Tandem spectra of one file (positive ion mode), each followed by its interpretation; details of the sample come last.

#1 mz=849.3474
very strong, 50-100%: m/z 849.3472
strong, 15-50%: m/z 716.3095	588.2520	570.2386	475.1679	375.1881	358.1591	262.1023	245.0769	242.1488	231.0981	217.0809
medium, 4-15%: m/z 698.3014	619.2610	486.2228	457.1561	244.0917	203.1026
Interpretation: Tentative composition C33H53N8O18+. Estimated probability 0.67. RT 82 s.
Annotated peaks: 242.1488 C11H20N3O3+; 849.3472 precursor

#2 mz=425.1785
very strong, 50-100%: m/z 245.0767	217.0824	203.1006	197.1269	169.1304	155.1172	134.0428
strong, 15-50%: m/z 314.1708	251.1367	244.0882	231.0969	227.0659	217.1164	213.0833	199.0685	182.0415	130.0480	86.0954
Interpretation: Small ions: 86.0954 C5H12N+. RT 83 s.

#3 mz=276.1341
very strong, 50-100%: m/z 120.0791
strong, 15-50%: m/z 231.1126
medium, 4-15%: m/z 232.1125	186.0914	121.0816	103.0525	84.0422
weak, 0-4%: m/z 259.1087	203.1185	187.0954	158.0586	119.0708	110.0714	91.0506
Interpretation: Tentatively Cyclo(S-Phe-S-Gln), NC(=O)CCC1NC(=O)C(Cc2ccccc2)NC1=O or a related isomer (C14H17N3O3, [M+H]+). Class: Carboxylic acids and derivatives. Estimated probability 0.66. RT 85 s.
Annotated peaks: 103.0525 C8H7+; 120.0791 C8H10N+; 186.0914 C12H12NO+ (C2H6N2O2 lost); 231.1126 C13H15N2O2+ (CH3NO lost)
Possible structures for C14H17N3O3 [M+H]+ (probability): Cyclo(S-Phe-S-Gln), NC(=O)CCC1NC(=O)C(Cc2ccccc2)NC1=O (66%); none of these (34%)

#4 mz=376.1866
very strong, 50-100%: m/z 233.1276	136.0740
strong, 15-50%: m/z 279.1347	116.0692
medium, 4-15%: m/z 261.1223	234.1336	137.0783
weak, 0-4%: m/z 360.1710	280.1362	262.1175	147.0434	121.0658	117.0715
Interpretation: Tentatively Pro-Tyr-Pro, O=C(NC(Cc1ccc(O)cc1)C(=O)N1CCCC1C(=O)O)C1CCCN1 or a related isomer (C19H25N3O5, [M+H]+). Class: Polypeptides. Estimated probability 0.64. RT 88 s.
Annotated peaks: 116.0692 C5H10NO2+; 136.0740 C8H10NO+; 233.1276 C13H17N2O2+; 261.1223 C14H17N2O3+
Possible structures for C19H25N3O5 [M+H]+ (probability): Pro-Tyr-Pro, O=C(NC(Cc1ccc(O)cc1)C(=O)N1CCCC1C(=O)O)C1CCCN1 (64%); Tyr-Pro-Pro, NC(Cc1ccc(O)cc1)C(=O)N1CCCC1C(=O)N1CCCC1C(=O)O (8%); none of these (28%)

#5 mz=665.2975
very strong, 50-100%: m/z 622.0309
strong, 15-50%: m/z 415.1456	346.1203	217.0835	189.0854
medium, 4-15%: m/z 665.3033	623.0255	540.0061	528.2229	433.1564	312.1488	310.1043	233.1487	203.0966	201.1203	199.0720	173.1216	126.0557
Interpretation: Likely formula C26H44N6O14 ([M+H]+, ion C26H45N6O14+). Estimated probability 0.77. RT 77 s.
Annotated peaks: 126.0557 C6H8NO2+; 189.0854 C7H13N2O4+; 665.3033 precursor

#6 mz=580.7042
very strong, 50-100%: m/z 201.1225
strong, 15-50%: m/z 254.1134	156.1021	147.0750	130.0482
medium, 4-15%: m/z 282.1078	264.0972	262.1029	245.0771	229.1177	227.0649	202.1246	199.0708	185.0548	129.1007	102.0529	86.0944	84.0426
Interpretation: Small ions: 156.1021 C8H14NO2+, 147.0750 C5H11N2O3+. RT 82 s.

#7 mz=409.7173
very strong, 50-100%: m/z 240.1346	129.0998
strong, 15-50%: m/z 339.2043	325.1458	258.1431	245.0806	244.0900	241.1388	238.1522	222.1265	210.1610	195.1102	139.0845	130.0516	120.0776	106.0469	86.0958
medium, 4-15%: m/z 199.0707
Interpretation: Small ions: 86.0958 C5H12N+. RT 79 s.

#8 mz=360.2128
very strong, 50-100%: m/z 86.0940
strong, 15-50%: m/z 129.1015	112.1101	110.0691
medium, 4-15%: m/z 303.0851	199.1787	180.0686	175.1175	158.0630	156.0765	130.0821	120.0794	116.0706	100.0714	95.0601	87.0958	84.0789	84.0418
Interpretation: Tentative composition C16H30N3O6+. A better scan would help confirm this. RT 79 s.

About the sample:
Source: Staphylococcus aureus
Mass spectrometer: impact
Time: 2.25 h
Medium: CA-MHB
Method: positive polarity, MS2
Strain: D592
Study: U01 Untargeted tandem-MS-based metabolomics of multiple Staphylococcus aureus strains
Tags: staphylococcus aureus, Tandem-MS, MS/MS, Untargeted
